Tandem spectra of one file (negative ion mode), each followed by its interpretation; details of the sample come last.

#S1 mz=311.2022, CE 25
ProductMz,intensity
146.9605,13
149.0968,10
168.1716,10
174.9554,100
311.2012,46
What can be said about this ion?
Tentative composition C21H27O2-. Much of the strong signal is not assigned to this ion. The spectrum may be mixed. Eluted at 2.4 min.

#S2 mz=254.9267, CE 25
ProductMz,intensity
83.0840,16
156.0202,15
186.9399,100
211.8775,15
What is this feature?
Likely inorganic or metal-containing ion. Estimated probability 0.65. The spectrum may be mixed. Eluted at 2.4 min.

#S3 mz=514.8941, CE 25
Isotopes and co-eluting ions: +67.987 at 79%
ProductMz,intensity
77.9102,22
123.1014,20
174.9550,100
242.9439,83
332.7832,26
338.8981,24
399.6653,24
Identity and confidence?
Likely inorganic or metal-containing ion. Estimated probability 0.65. Eluted at 2.4 min.

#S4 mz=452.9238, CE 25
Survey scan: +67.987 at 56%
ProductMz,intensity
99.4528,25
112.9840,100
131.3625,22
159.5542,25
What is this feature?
Likely inorganic or metal-containing ion. This scan alone may not settle the call. Estimated probability 0.78. Eluted at 2.4 min.

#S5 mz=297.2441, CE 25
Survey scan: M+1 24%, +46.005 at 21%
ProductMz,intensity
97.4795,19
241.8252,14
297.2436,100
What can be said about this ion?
The ion is C18H33O3-. This scan alone may not settle the call. Eluted at 2.5 min.

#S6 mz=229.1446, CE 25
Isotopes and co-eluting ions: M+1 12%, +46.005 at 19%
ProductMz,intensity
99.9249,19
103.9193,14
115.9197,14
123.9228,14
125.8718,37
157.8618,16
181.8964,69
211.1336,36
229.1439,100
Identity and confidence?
The ion is C12H21O4-. Much of the strong signal is not assigned to this ion. Eluted at 2.5 min.

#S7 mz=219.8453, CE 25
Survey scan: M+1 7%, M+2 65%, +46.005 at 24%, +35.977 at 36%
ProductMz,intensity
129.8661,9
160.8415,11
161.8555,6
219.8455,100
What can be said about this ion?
Likely inorganic or metal-containing ion. This scan alone may not settle the call. Estimated probability 0.78. Eluted at 2.5 min.

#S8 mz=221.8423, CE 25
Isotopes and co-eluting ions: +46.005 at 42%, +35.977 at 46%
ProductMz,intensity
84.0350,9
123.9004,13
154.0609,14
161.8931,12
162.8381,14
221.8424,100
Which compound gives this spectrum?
Likely inorganic or metal-containing ion. Estimated probability 0.65. Eluted at 2.5 min.

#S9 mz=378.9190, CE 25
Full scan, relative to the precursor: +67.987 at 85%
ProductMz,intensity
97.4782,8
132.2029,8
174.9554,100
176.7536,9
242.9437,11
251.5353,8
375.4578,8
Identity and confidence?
Likely inorganic or metal-containing ion. This scan alone may not settle the call. Estimated probability 0.78. Eluted at 2.5 min.

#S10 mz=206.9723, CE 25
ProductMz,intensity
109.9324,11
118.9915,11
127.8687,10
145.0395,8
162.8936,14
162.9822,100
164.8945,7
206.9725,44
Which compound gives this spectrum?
Likely inorganic or metal-containing ion. Estimated probability 0.80. Eluted at 2.6 min.

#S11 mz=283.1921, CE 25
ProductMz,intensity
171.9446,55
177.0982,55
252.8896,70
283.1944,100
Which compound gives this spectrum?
Tentative composition C16H27O4-. This scan alone may not settle the call. The spectrum may be mixed. Eluted at 2.6 min.

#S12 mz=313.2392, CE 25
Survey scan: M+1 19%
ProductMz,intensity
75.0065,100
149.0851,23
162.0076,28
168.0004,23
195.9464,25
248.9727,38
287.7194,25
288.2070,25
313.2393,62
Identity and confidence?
Tentative composition C18H33O4-. This scan alone may not settle the call. Much of the strong signal is not assigned to this ion. Eluted at 2.6 min.

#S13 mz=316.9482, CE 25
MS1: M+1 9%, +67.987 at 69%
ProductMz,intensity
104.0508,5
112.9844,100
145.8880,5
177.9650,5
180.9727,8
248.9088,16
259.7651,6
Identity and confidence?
Likely inorganic or metal-containing ion. Estimated probability 0.80. Eluted at 2.6 min.

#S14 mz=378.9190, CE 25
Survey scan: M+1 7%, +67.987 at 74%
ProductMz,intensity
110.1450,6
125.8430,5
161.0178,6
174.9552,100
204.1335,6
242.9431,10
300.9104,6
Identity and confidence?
Likely inorganic or metal-containing ion. Estimated probability 0.65. Eluted at 2.7 min.

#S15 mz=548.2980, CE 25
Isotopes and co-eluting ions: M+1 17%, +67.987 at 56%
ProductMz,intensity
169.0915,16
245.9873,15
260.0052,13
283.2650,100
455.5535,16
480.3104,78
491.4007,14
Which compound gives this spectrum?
Candidate ion formulas, none certain: C26H47NO9P- (score 0.21, explains 69%). Eluted at 2.7 min.

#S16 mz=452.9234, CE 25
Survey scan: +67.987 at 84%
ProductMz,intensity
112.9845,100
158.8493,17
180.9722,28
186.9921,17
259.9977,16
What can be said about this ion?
Likely inorganic or metal-containing ion. Estimated probability 0.65. Eluted at 2.7 min.

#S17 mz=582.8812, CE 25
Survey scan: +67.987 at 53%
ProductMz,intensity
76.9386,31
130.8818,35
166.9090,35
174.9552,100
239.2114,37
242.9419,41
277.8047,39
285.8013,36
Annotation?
Likely inorganic or metal-containing ion. Estimated probability 0.65. Eluted at 2.7 min.

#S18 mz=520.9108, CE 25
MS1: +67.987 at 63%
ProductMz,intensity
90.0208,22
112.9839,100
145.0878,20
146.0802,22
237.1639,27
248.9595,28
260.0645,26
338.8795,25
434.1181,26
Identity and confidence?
Likely inorganic or metal-containing ion. This scan alone may not settle the call. Estimated probability 0.78. Eluted at 2.7 min.

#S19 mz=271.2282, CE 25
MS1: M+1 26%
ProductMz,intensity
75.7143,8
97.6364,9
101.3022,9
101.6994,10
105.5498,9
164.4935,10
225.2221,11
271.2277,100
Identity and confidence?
Tentative composition C16H31O3-. This scan alone may not settle the call. Eluted at 2.7 min.

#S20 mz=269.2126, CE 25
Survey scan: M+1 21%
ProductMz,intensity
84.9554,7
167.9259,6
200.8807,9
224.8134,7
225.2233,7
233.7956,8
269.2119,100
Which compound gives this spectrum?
Tentative composition C16H29O3-. This scan alone may not settle the call. Eluted at 2.7 min.

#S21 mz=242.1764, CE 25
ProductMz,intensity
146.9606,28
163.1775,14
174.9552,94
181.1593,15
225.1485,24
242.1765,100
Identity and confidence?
Tentative composition C13H24NO3-. This spectrum alone may not be enough to confirm it. Eluted at 2.7 min.

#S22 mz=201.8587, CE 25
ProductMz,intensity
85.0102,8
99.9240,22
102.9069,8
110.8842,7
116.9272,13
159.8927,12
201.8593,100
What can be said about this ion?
Likely inorganic or metal-containing ion. This scan alone may not settle the call. Estimated probability 0.78. Eluted at 2.7 min.

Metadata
Instrument: Thermo Q Exactive Orbitrap
Method: negative ion mode
Run type: pooled QC
Sample: sample source: Renal cancer cells (RCC4) Factor Value[Ion; material: Renal cancer cells (RCC4); chromatography: Reversed phase; ACQUITY UPLC CSH C18 (150 x 2.1mm,1.7um)
Title: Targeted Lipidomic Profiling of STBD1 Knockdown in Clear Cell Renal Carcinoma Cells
